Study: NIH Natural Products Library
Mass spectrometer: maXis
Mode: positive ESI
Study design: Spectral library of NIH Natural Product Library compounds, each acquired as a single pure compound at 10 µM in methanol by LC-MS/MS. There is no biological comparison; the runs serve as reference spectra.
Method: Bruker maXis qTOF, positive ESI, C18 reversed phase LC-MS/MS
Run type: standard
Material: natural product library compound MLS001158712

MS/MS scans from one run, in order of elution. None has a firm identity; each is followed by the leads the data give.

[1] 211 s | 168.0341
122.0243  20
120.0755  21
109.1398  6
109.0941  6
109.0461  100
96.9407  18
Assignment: Ion formula probably C5H6N5S+. Some main peaks are unassigned, so the spectrum may be mixed.

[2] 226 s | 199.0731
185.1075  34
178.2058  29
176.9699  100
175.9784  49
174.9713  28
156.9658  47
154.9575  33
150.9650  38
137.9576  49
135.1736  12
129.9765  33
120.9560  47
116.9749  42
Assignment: Ion formula probably C11H12NaO2+. Another ion of the same compound would help confirm this. Some main peaks are unassigned, so the spectrum may be mixed.

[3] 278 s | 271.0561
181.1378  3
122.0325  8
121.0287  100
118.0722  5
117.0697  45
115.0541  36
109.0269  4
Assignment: Ion formula probably C15H11O5+. A better scan would help confirm this.

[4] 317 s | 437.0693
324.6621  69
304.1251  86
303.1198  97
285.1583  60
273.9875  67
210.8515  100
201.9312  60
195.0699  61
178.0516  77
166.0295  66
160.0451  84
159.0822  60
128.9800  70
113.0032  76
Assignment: Composition C14H13ClF6N6Na+; not identified further. Another ion of the same compound would help confirm this.

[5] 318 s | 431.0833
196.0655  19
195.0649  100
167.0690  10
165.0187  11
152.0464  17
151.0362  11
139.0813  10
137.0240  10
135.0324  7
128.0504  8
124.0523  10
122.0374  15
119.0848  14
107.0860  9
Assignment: Tentative formulas, best first: C19H19N4O4S2+ (93% of fragment height). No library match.

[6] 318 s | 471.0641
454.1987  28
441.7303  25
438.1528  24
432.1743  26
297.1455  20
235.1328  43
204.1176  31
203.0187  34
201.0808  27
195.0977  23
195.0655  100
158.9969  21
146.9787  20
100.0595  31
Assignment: Ion formula probably C25H17ClNaO6+. Another ion of the same compound would help confirm this. Some main peaks are unassigned, so the spectrum may be mixed.

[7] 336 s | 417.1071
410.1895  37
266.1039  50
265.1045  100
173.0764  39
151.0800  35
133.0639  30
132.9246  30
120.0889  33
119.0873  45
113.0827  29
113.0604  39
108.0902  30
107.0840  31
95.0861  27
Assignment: Tentative formulas, best first: C15H21N4O8S+ (77% of fragment height). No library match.

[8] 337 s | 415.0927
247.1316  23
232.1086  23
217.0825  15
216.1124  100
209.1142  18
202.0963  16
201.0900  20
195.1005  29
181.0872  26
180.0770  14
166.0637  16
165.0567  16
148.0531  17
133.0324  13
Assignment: Tentative formulas, best first: C15H19N4O8S+ (100% of fragment height). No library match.

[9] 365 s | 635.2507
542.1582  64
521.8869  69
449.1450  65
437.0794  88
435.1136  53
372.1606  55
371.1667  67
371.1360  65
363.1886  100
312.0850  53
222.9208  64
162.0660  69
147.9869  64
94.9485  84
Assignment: No confident formula. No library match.

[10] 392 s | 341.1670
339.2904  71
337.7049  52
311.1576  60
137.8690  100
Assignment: Losses from the precursor: CH2O to 311.1576. Ion formula probably C20H25N2OS+.

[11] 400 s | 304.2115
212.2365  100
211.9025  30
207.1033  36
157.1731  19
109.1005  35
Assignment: Tentative formulas, best first: C15H30NO5+ (50% of fragment height). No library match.

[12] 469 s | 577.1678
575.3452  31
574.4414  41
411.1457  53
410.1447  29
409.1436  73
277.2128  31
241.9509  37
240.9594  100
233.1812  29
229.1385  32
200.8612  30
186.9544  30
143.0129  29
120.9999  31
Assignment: No confident formula. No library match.

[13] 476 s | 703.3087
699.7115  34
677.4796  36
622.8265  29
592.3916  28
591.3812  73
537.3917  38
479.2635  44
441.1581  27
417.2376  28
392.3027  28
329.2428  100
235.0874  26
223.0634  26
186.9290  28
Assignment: No confident formula. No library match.

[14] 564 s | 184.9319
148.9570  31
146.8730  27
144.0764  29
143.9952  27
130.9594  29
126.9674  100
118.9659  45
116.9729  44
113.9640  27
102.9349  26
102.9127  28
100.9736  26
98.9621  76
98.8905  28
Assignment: Losses from the precursor: HCl to 148.9570. No confident formula. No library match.
